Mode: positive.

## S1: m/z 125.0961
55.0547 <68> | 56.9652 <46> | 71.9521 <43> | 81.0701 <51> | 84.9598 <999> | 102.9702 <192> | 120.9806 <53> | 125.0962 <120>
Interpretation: Best ion formula, uncertain: C8H13O+. A better scan would help confirm this. Much of the strong signal is not assigned to this ion. Eluted at 196 s.

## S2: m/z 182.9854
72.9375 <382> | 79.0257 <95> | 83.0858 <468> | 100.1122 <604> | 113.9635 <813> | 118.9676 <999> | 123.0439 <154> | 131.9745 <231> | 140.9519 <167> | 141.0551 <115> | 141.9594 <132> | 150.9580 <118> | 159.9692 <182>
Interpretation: Likely inorganic or metal-containing ion. Eluted at 179 s.

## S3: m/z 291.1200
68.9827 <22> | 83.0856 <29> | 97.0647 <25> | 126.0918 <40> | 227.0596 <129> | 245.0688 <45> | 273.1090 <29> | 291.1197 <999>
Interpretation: Best ion formula, uncertain: C14H20NaO5+. A better scan would help confirm this. Eluted at 195 s.

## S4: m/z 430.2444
81.0698 <105> <C6H9+> | 86.0968 <43> <C5H12N+> | 102.0914 <44> <C5H12NO+> | 115.0392 <131> <C5H7O3+ (*C(=O)CCC(=O)OC)> | 123.1170 <287> <C9H15+> | 159.0655 <199> <C7H11O4+ (*CCOC(=O)CCC(=O)OC)> | 216.1235 <999> <C10H18NO4+> | 217.1252 <53> | 430.2449 <200> <C21H36NO8+ (precursor)>
Interpretation: [M+H]+ of C21H35NO8, probably COC(=O)CCC(=O)OCCN1C(C)(C)CC(OC(=O)CCC(=O)OC)CC1(C)C. Likely class: Carboxylic acids and derivatives. Eluted at 187 s.
Structure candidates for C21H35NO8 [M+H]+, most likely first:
COC(=O)CCC(=O)OCCN1C(C)(C)CC(OC(=O)CCC(=O)OC)CC1(C)C: 0.77
other: 0.23

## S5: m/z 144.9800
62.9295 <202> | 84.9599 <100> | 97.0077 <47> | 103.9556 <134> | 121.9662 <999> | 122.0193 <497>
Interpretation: Likely inorganic or metal-containing ion. Eluted at 180 s.

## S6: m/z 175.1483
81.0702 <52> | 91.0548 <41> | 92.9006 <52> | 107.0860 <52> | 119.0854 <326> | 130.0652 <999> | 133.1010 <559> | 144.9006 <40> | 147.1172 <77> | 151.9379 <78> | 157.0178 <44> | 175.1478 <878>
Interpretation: Ion formula C13H19+; adduct and structure open. A better scan would help confirm this. Eluted at 194 s.

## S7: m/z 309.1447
54.0312 <40> | 71.0859 <238> <C5H11+> | 99.0805 <112> <C6H11O+> | 124.0756 <53> <C7H10NO+> | 126.0915 <90> <C7H12NO+> | 139.0505 <221> <C6H7N2O2+> | 166.0433 <49> | 228.0472 <547> | 272.2689 <51> | 291.1335 <100> <C15H19N2O4+ loss of H2O> | 309.1438 <999> <C15H21N2O5+ (precursor)>
Interpretation: Ion C15H21N2O5+, likely [M+H]+ of C15H20N2O5; structure open. A better scan would help confirm this. Eluted at 188 s.

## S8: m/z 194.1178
58.0657 <138> <C3H8N+> | 70.9422 <43> | 71.9522 <237> | 107.0492 <49> <C7H7O+ loss of C4H9NO> | 111.9685 <193> | 112.9666 <62> | 112.9788 <79> | 129.9790 <74> | 130.9894 <88> | 135.0441 <696> <C8H7O2+ loss of C3H9N> | 194.1176 <999> <C11H16NO2+ (precursor)>
Interpretation: Ion C11H16NO2+, likely [M]+ of C11H16NO2; structure open. Eluted at 188 s.
Structure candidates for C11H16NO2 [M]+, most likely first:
(4-carboxyphenyl)methyl-trimethylazanium, C[N+](C)(C)Cc1ccc(C(=O)O)cc1: 0.48
(3-carboxyphenyl)methyl-trimethylazanium, C[N+](C)(C)Cc1cccc(C(=O)O)c1: 0.03
other: 0.49

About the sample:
Organism: Rattus
Instrument: Q Exactive
Preparation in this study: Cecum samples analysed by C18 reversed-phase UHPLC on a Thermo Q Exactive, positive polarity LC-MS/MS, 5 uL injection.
Material: cecum
Method: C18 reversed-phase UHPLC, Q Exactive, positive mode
Title: SEED - Rat Cecum
Keywords: SEED, CMI, rat, cecum
Accession: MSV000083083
